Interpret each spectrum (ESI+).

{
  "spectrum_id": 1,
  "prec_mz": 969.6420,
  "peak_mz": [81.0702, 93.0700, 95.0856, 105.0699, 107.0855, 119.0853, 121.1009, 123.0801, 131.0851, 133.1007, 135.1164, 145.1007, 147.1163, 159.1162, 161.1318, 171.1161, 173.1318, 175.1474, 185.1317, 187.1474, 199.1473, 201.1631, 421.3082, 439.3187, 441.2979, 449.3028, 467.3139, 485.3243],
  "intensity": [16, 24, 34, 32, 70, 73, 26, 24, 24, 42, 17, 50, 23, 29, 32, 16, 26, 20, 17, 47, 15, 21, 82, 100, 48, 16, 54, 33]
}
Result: Fragments with one fitting formula: 145.1007 C11H13+, 133.1007 C10H13+, 119.0853 C9H11+, 107.0855 C8H11+, 95.0856 C7H11+. No formula scored well. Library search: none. Energy setting: 27.5.

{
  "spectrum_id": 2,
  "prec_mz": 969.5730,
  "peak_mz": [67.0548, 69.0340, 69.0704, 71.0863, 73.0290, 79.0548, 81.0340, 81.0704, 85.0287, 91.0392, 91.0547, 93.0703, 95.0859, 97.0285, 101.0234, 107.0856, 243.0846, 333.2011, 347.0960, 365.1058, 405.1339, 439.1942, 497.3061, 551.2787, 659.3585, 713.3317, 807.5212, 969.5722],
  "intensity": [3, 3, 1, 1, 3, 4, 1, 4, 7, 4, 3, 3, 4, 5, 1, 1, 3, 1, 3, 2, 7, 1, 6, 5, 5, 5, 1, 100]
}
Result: Mass differences fit C6H10O5 to 807.5212. C49H86NaO17+; most likely C49H86O17 as [M+Na]+. No structure assigned. Estimated probability 0.77. Energy setting: 27.5.

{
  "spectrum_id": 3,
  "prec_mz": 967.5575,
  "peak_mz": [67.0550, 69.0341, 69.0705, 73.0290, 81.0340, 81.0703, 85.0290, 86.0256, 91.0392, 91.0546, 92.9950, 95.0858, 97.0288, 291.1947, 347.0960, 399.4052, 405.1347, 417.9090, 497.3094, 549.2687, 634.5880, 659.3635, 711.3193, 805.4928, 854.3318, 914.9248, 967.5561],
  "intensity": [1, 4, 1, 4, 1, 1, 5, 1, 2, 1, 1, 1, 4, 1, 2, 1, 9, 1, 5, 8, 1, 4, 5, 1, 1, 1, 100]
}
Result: Fragments with one fitting formula: 97.0288 C5H5O2+, 95.0858 C7H11+, 91.0392 C3H7O3+, 81.0703 C6H9+, 81.0340 C5H5O+. No formula scored well. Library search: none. Energy setting: 27.5.

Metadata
Study organism: Nerium oleander
Acquired on: Q Exactive
Data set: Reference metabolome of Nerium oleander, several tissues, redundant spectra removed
